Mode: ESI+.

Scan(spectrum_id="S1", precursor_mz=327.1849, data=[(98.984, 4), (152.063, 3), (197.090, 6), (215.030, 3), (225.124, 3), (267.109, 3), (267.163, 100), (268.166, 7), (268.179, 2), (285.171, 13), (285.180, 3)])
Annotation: Likely metal adduct ion. (p = 0.59). Retention 1.6 min.

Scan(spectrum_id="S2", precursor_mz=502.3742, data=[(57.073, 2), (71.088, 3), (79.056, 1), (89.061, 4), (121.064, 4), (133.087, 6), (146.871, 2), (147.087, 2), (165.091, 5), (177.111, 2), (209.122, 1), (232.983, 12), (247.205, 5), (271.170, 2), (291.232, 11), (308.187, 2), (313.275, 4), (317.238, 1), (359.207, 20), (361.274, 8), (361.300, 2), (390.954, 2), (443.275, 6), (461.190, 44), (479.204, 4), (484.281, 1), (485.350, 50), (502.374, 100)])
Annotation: Tentatively CCCCCCCCCc1ccc(OCCOCCOCCOCCOCCOCCO)cc1 (C27H48O7, [M+NH4]+). Retention 1.6 min.

Scan(spectrum_id="S3", precursor_mz=336.3098, data=[(57.076, 6), (71.089, 6), (85.101, 4), (89.062, 7), (99.118, 2), (133.086, 5), (151.098, 38, "C6H15O4+"), (295.183, 7), (318.195, 2), (319.286, 100, "C18H39O4+"), (336.312, 28, "C18H42NO4+ precursor")])
Annotation: Tentatively Triethylene Glycol Monododecyl Ether, CCCCCCCCCCCCOCCOCCOCCO or a related isomer (C18H38O4, [M+NH4]+). Class: Organooxygen compounds. (p = 0.65). Retention 1.7 min.
Structure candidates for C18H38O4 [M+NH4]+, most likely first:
  Triethylene Glycol Monododecyl Ether, CCCCCCCCCCCCOCCOCCOCCO 0.65
  2-[2-[2-(10-methylundecoxy)ethoxy]ethoxy]ethanol, CC(C)CCCCCCCCCOCCOCCOCCO 0.07
  2-[2-[2-(3-methylundecoxy)ethoxy]ethoxy]ethanol, CCCCCCCCC(C)CCOCCOCCOCCO 0.04
  2-[2-[2-(9-methylundecoxy)ethoxy]ethoxy]ethanol, CCC(C)CCCCCCCCOCCOCCOCCO 0.04
  other 0.20

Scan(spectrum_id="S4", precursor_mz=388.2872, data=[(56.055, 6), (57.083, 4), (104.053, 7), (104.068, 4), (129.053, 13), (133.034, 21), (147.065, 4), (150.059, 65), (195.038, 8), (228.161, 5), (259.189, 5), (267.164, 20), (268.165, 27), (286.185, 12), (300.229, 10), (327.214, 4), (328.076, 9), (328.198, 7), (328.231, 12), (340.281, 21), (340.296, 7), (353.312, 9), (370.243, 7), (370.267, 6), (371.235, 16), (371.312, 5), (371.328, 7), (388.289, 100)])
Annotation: [M+H]+ of C21H41NO3S; probably Met-C16:0, CCCCCCCCCCCCCCCC(=O)NC(CCSC)C(=O)O or a near isomer. Retention 1.5 min.

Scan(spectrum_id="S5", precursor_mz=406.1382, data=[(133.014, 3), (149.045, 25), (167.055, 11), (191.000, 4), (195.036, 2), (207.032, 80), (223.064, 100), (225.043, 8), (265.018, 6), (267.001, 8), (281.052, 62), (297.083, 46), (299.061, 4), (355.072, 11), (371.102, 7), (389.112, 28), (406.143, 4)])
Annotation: Neutral losses: NH3 to 389.112. No formula scored well. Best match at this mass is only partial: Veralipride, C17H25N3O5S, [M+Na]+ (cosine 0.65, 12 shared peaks). Retention 1.5 min.

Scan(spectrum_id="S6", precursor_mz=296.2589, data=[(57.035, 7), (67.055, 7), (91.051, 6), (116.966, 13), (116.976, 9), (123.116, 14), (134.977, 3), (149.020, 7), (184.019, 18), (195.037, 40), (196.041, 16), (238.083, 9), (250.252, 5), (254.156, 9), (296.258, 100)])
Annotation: Ion formula probably C18H34NO2+. Retention 1.6 min.

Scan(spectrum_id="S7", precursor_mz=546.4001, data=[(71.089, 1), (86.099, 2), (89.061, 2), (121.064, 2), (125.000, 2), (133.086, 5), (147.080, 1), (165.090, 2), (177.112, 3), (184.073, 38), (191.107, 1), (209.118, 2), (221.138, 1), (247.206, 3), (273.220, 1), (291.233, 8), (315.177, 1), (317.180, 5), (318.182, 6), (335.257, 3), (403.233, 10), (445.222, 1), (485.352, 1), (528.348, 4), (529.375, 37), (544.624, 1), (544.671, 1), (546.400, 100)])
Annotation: Neutral losses: NH3 to 529.375. Small ions: 89.061 C4H9O2+. No formula scored well. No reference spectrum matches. Retention 1.6 min.

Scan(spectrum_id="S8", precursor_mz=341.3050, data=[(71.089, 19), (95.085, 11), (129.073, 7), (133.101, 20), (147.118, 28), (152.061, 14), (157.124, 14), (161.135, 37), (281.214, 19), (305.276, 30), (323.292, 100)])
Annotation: Ion formula probably C21H41O3+. Retention 1.6 min.

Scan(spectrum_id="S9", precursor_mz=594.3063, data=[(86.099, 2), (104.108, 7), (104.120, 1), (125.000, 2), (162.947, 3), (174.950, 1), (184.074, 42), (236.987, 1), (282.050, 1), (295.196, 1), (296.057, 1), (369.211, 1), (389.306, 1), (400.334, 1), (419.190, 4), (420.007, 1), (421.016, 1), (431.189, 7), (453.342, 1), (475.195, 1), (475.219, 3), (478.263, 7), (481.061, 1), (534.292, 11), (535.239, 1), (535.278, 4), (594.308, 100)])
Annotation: Small ions: 104.108 C5H14NO+. Possible markers: 104.108 (choline). Tentative formulas, best first: C29H49NNaO8S+ 0.14. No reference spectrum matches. Retention 1.7 min.

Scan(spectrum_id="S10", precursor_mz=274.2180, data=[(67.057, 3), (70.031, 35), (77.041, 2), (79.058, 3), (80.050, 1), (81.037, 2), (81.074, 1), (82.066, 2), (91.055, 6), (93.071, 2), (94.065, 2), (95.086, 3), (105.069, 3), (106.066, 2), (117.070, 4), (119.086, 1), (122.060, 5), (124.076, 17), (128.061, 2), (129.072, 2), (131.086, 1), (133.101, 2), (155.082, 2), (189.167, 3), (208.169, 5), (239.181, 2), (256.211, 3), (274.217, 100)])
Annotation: Small ions: 133.101 C10H13+, 117.070 C9H9+, 106.066 C7H8N+, 95.086 C7H11+, 94.065 C6H8N+, 93.071 C7H9+, 91.055 C7H7+, 82.066 C5H8N+. Possible markers: 91.055 (benzyl or tropylium). No formula scored well. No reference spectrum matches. Retention 1.8 min.

Scan(spectrum_id="S11", precursor_mz=518.3232, data=[(104.109, 2), (135.065, 2), (146.981, 5), (217.018, 1), (267.000, 2), (313.276, 11, "C19H37O3+"), (324.197, 2), (324.305, 1), (328.963, 2), (335.246, 1), (459.249, 42, "C21H41NaO7P+"), (483.079, 4), (518.324, 100, "C24H50NNaO7P+ precursor")])
Annotation: Tentatively the lipid LPC 16:0 (C24H50NO7P, [M+Na]+). (p = 0.61). Retention 1.6 min.

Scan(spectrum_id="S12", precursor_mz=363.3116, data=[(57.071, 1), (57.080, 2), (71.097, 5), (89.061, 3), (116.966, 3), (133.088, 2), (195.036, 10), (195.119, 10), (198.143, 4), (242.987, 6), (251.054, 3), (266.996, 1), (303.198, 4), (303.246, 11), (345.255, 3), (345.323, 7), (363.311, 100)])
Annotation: Ion formula probably C20H43O5+. A better scan would help confirm this. Retention 1.6 min.

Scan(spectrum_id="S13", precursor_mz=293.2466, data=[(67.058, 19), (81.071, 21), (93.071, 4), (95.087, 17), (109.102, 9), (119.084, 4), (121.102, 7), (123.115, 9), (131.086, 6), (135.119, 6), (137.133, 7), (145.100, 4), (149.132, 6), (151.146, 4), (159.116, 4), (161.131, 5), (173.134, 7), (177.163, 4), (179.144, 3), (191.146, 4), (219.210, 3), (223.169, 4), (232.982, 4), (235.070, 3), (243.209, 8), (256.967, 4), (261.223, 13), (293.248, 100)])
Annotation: Ion formula probably C19H33O2+. A better scan would help confirm this. Retention 1.8 min.

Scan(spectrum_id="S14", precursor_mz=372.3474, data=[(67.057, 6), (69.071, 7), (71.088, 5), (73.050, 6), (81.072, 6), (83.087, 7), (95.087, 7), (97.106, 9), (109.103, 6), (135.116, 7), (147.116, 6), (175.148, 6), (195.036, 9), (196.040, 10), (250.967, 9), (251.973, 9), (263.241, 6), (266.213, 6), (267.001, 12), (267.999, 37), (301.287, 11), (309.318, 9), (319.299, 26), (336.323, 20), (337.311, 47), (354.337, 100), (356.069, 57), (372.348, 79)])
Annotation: Ion formula C22H46NO3+; adduct and structure open. Retention 1.4 min.

Scan(spectrum_id="S15", precursor_mz=462.2987, data=[(95.088, 1), (121.102, 1), (155.016, 1), (195.035, 1), (267.000, 2), (268.168, 1, "C11H27NO4P+"), (268.983, 1), (285.009, 1), (290.286, 10, "C20H36N+"), (290.716, 1), (308.296, 14, "C20H38NO+"), (313.272, 2), (329.018, 1), (341.018, 1), (367.094, 1), (388.263, 2, "C20H39NO4P+"), (427.125, 3), (427.309, 2), (429.083, 1), (444.289, 12, "C23H43NO5P+"), (445.133, 2), (462.300, 100, "C23H45NO6P+ precursor")])
Annotation: Ion formula probably C23H45NO6P+. This ion alone may not settle the call. (p = 0.75). Retention 1.8 min.

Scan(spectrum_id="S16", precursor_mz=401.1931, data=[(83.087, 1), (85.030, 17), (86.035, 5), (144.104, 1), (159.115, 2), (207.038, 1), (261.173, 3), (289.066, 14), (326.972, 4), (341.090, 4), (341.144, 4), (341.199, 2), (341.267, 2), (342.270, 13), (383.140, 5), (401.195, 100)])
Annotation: Ion formula probably C21H30NaO6+. Retention 1.6 min.

Scan(spectrum_id="S17", precursor_mz=380.3379, data=[(57.072, 3), (71.087, 5), (85.104, 2), (89.062, 7), (133.087, 9), (151.097, 2), (195.123, 19, "C8H19O5+"), (363.311, 100, "C20H43O5+"), (380.339, 18, "C20H46NO5+ precursor")])
Annotation: [M+NH4]+ of C20H42O5; probably 3,6,9,12-Tetraoxatetracosan-1-ol, CCCCCCCCCCCCOCCOCCOCCOCCO or a near isomer. Class: Organooxygen compounds. (p = 0.75). Retention 1.7 min.
Structure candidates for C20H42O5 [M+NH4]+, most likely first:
  3,6,9,12-Tetraoxatetracosan-1-ol, CCCCCCCCCCCCOCCOCCOCCOCCO 0.75
  2-[2-[2-[2-(9-methylundecoxy)ethoxy]ethoxy]ethoxy]ethanol, CCC(C)CCCCCCCCOCCOCCOCCOCCO 0.03
  2-[2-[2-[2-(10-methylundecoxy)ethoxy]ethoxy]ethoxy]ethanol, CC(C)CCCCCCCCCOCCOCCOCCOCCO 0.03
  other 0.19

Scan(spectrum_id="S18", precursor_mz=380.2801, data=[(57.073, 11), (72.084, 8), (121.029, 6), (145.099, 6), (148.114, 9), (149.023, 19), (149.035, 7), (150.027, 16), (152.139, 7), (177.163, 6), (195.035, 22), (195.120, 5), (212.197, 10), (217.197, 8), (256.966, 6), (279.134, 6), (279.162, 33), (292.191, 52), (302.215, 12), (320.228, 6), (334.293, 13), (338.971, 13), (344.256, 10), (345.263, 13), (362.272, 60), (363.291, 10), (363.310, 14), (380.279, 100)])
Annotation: Ion formula probably C22H38NO4+. Retention 1.5 min.

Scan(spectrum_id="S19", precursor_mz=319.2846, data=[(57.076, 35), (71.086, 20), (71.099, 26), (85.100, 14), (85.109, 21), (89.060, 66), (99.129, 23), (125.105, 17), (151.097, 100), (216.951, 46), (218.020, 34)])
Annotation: Small ions: 89.060 C4H9O2+, 71.086 C5H11+. Possible markers: 89.060 (polyethylene glycol unit). No formula scored well. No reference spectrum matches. Retention 1.7 min.

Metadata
Study organism: Homo sapiens/Rattus norvegicus
This injection: method: QTOF positive mode
Study: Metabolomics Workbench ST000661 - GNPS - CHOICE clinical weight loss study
